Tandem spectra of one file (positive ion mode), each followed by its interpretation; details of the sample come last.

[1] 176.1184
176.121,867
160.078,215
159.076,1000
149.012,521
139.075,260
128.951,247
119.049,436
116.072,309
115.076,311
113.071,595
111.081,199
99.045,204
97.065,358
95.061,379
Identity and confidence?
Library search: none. No confident formula. Low-mass fragments fit 111.081 C7H11O+, 97.065 C6H9O+, 95.061 C5H7N2+. Elutes at 0.5 min.

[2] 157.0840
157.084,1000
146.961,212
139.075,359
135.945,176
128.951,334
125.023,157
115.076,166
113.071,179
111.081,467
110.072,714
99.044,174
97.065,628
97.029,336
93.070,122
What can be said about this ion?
Best ion formula, uncertain: C6H14NaO3+. This spectrum alone may not be enough to confirm it. Elutes at 0.5 min.

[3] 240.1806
196.130,101
195.123,1000 (C8H19O5+ loss of C2H7N)
177.112,68 (C8H17O4+ loss of C2H9NO)
158.974,34
151.096,45 (C6H15O4+ loss of C4H11NO)
139.050,40
136.076,48
134.089,30
133.086,312
107.071,51 (C4H11O3+ loss of C6H15NO2)
89.060,469 (C4H9O2+ loss of C6H17NO3)
What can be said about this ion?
[M+NH4]+ of C10H22O5, probably 3,6,9,12-Tetraoxatetradecan-1-ol, CCOCCOCCOCCOCCO. (p = 0.71). Elutes at 0.6 min.
Ranked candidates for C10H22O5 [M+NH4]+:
- 3,6,9,12-Tetraoxatetradecan-1-ol, CCOCCOCCOCCOCCO: 0.71
- none of these: 0.29

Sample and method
Sample origin: Homo sapiens
Instrument: Q Exactive
Preparation in this study: Skin swabs extracted and analysed by untargeted LC-MS/MS on a Q Exactive.
Sample metadata: material: skin swab
Title: MS Person Group 2
MassIVE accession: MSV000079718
